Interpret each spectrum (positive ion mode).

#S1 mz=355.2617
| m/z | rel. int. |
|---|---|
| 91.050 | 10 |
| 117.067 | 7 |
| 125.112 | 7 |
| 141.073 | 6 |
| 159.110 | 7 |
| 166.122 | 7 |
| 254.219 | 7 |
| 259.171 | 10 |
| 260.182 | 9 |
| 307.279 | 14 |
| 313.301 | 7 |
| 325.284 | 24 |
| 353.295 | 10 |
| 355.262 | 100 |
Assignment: Best ion formula, uncertain: C24H35O2+. Possibly formed in the source. tR 992 s.

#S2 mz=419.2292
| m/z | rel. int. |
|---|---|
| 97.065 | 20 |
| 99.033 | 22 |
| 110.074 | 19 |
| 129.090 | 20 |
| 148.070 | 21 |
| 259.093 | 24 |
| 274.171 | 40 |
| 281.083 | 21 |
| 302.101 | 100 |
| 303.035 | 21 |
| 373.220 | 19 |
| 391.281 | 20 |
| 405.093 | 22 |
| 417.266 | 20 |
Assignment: Precursor loses CH2O2 to 373.220. tR 1026 s.

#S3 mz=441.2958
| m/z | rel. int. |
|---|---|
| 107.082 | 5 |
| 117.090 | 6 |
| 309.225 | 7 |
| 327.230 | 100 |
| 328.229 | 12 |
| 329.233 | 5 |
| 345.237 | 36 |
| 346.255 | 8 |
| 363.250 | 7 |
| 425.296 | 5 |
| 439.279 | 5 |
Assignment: Candidate ion formulas, none certain: C23H41N2O6+ 0.22. tR 881 s.

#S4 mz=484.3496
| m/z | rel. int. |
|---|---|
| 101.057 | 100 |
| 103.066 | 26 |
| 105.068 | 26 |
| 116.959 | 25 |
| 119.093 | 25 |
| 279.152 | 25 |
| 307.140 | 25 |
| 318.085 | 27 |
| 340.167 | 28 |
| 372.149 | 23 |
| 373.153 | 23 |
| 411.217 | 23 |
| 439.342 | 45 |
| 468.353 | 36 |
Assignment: Unknown. tR 1096 s.

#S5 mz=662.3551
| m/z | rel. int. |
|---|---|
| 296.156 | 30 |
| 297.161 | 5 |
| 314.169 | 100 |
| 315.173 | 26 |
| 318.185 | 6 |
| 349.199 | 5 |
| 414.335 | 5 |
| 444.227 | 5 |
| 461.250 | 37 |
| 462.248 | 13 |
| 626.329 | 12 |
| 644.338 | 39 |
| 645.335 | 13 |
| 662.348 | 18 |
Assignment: C31H48N7O9+; most likely C31H47N7O9 as [M+H]+. No structure assigned. tR 788 s.
Structure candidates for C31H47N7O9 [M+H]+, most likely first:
  Padanamide A, COCC(=O)NC(C(=O)N1NCCCC1C(=O)NC(Cc1ccccc1)C(O)C(C)C(=O)NC1CCN(C(N)=O)C1=O)C(O)C(C)C, p=0.46
  something else, p=0.54
Annotated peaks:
  626.329: C31H44N7O7+ (2 H2O lost)
  644.338: C31H46N7O8+ (H2O lost)
  662.348: C31H48N7O9+ precursor

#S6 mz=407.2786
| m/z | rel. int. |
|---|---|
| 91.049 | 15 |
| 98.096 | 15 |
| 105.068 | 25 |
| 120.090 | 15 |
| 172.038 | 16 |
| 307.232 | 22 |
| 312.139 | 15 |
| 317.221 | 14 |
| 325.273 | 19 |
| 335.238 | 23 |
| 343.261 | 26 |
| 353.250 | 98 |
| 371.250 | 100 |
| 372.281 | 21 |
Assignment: Ion formula C24H39O5+; adduct and structure open. Much of the strong signal is not assigned to this ion. tR 909 s.

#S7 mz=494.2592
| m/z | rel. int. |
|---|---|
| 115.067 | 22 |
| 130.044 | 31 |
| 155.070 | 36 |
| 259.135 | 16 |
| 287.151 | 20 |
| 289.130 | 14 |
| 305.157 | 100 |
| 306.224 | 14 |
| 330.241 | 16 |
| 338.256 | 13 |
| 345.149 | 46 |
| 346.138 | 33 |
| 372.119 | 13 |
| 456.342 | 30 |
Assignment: Best ion formula, uncertain: C26H40NO6S+. The call may need more than this one scan. tR 1083 s.
Structure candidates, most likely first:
  CC(CCC(=O)NCCS(=O)(=O)O)C1CCC2C3C(O)CC4=CC(=O)CCC4(C)C3CC(O)C12C as [M+H-H2O]+ (in silico), p=0.06
  CC(CCC(=O)NCCS(=O)(=O)O)C1CCC2C3C=CC4=CC(=O)CCC4(C)C3CC(O)C12C as [M+H]+ (in silico), p=0.05
  something else, p=0.89
Annotated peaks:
  155.070: C8H11O3+
  259.135: C13H23O3S+
  305.157: C18H25O2S+ (C8H15NO4 lost)
  345.149: C20H25O3S+ (C6H15NO3 lost)

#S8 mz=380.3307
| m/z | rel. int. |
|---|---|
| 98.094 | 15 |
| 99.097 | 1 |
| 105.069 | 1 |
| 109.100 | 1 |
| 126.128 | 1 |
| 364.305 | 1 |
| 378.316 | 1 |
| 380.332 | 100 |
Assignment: Ion formula C27H42N+; adduct and structure open. This scan alone may not settle the call. tR 1103 s.

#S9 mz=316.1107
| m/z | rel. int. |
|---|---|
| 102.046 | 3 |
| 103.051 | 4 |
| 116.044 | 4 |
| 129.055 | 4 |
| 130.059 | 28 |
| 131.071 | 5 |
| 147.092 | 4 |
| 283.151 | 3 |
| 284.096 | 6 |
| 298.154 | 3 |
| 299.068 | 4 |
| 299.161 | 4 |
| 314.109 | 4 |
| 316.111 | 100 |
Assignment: Candidate ion formulas, none certain: C16H18N3O2S+ 0.49. tR 837 s.

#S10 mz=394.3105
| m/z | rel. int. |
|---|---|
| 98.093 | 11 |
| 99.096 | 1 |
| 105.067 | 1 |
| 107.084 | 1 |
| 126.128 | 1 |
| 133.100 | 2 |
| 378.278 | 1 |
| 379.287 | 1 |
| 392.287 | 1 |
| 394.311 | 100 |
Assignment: Ion formula C27H40NO+; adduct and structure open. tR 902 s.

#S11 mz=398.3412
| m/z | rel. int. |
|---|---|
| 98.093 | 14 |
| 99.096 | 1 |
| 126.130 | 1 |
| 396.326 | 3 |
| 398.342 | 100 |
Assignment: Ion formula C27H44NO+; adduct and structure open. This scan alone may not settle the call. tR 835 s.

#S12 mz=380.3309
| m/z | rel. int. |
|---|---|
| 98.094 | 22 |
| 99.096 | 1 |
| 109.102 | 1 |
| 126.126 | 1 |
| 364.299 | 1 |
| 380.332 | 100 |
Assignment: By mass alone: 126.126 C8H16N+, 109.102 C8H13+. tR 1106 s.

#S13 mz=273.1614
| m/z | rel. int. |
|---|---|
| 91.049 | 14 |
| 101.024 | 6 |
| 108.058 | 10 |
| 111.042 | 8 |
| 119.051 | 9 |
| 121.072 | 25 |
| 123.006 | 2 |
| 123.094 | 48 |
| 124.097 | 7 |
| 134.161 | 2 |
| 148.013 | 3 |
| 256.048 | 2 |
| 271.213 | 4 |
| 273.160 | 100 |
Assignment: Best ion formula, uncertain: C16H21N2O2+. This scan alone may not settle the call. tR 820 s.

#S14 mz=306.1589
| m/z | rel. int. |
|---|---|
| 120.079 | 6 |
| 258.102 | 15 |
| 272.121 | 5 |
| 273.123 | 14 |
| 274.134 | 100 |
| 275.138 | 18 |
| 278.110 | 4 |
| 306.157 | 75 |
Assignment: C19H20N3O+; most likely C19H19N3O as [M+H]+. No structure assigned. tR 1006 s.
Annotated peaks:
  120.079: C8H10N+ (C11H10N2O lost)
  258.102: C17H12N3+ (C2H8O lost)
  274.134: C18H16N3+ (CH4O lost)
  306.157: C19H20N3O+ precursor

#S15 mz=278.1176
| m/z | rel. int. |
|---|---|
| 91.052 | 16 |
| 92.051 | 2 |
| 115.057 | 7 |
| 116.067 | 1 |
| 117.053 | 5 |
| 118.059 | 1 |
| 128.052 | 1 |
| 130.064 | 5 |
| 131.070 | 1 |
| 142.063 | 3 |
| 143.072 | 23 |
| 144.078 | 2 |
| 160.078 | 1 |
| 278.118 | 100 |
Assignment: Best ion formula, uncertain: C18H16NO2+. tR 877 s.
Annotated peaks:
  130.064: C9H8N+ (C9H8O2 lost)
  142.063: C10H8N+ (C8H8O2 lost)
  278.118: C18H16NO2+ precursor

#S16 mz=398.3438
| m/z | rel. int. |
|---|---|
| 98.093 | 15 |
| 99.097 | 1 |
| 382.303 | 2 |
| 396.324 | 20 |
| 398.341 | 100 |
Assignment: Ion formula C27H44NO+; adduct and structure open. This scan alone may not settle the call. tR 788 s.

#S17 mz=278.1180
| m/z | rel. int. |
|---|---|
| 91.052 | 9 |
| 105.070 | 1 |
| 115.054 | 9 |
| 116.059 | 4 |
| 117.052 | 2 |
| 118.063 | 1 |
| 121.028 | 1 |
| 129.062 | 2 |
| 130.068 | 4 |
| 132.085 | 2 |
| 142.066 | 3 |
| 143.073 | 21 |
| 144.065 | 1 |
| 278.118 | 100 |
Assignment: Best ion formula, uncertain: C18H16NO2+. tR 882 s.
Annotated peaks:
  91.052: C7H7+ (C11H9NO2 lost)
  105.070: C8H9+ (C10H7NO2 lost)
  115.054: C9H7+ (C9H9NO2 lost)
  118.063: C8H8N+ (C10H8O2 lost)
  121.028: C7H5O2+ (C11H11N lost)
  142.066: C10H8N+ (C8H8O2 lost)
  278.118: C18H16NO2+ precursor

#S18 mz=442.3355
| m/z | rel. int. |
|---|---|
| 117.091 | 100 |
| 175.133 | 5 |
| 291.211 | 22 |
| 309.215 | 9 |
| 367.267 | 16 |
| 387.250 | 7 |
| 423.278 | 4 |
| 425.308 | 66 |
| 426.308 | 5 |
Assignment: Best ion formula, uncertain: C21H48NO8+. The call may need more than this one scan. tR 863 s.
Structure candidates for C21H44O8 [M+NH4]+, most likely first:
  CCCCCCCOCCOCCOCCOCCOCCOCCOCCO, p=0.30
  CCC(C)CCCOCCOCCOCCOCCOCCOCCOCCO, p=0.04
  something else, p=0.66
Annotated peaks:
  117.091: C6H13O2+
  175.133: C9H19O3+
  367.267: C18H39O7+ (C3H9NO lost)
  425.308: C21H45O8+ (NH3 lost)

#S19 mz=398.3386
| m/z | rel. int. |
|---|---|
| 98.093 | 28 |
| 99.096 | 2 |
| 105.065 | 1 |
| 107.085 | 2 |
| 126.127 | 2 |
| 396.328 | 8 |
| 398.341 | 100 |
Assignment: Ion formula C27H44NO+; adduct and structure open. tR 833 s.

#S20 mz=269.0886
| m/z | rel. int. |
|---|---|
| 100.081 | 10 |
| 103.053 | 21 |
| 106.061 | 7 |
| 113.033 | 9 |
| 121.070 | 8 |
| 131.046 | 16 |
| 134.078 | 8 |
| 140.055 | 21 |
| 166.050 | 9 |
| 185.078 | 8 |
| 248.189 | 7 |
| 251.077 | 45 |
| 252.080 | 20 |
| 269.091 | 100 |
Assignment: Candidate ion formulas, none certain: C10H13N4O5+ 0.48. Precursor loses H2O to 251.077. tR 854 s.

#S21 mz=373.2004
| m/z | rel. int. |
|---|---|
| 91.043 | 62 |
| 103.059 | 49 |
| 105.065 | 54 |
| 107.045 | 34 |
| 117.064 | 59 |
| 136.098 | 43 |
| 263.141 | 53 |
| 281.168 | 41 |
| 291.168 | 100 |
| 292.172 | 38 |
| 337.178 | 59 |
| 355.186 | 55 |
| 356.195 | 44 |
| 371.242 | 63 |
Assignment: Precursor loses H2O to 355.186, 2 H2O to 337.178. tR 807 s.

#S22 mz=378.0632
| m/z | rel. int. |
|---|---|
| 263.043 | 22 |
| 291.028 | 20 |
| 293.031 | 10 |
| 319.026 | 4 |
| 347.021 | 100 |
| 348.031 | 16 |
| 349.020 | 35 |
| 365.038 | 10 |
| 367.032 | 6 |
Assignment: Candidate ion formulas, none certain: C17H16NO7S+ 0.24. Precursor loses CH5N to 347.021. tR 979 s.

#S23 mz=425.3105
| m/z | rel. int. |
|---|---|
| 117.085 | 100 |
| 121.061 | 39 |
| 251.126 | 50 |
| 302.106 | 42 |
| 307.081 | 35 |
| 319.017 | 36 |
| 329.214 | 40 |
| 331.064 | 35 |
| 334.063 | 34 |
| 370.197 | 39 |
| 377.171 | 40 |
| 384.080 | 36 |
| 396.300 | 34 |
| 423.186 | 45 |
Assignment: Unknown. tR 861 s.

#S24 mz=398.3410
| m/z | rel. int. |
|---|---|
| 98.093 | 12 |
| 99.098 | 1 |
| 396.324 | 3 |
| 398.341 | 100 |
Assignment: Ion formula C27H44NO+; adduct and structure open. This scan alone may not settle the call. tR 838 s.

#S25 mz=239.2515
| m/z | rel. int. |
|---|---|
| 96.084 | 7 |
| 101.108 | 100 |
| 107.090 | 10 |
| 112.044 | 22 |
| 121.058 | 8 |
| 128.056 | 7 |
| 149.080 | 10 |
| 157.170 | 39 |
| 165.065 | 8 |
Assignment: Unassigned. tR 816 s.

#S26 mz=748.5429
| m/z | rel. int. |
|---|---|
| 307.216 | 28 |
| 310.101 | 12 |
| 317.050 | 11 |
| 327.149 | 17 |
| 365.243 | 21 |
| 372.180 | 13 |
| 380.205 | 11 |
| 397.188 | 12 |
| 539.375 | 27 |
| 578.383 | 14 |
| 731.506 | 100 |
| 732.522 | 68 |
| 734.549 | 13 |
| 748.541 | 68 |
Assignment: Candidate ion formulas, none certain: C40H79NO9P+ 0.09. tR 1067 s.

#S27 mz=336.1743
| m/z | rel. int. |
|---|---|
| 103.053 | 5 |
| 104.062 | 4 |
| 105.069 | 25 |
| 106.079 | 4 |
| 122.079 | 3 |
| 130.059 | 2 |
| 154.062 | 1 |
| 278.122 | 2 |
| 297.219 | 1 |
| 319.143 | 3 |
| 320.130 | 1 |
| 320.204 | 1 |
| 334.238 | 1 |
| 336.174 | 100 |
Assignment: Candidate ion formulas, none certain: C17H26N3O2S+ 0.17. By mass alone: 122.079 C4H12NO3+. tR 882 s.

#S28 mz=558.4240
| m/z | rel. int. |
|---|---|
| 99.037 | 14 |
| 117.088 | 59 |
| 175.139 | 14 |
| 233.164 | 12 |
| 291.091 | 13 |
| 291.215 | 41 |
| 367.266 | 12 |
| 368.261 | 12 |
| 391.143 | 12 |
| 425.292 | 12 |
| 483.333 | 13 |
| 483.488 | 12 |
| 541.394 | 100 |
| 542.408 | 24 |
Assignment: Candidate ion formulas, none certain: C33H56N3O4+ 0.47. Precursor loses NH3 to 541.394. tR 1033 s.

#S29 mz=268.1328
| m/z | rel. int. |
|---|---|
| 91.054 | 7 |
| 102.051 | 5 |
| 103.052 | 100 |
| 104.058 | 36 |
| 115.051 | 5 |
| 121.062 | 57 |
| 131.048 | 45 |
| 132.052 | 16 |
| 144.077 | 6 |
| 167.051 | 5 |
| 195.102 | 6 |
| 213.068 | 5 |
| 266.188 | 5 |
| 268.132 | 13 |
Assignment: Candidate ion formulas, none certain: C9H22N3O4S+ 0.10. tR 848 s.

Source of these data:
Organism: Bacteria (unidentified marine isolate)
Mass spectrometer: micrOTOF-Q II
Study design: Marine bacteria isolates were grown in A1 liquid medium and extracted with ethyl acetate for molecular networking. Isolates are annotated with insecticidal and cytotoxic activity and origin.
Sample: extract: ethyl acetate; medium: A1 liquid medium; method: C18 reverse phase, ESI positive, micrOTOF-Q II; material: bacterial culture extract; insecticidal activity class: C
Project: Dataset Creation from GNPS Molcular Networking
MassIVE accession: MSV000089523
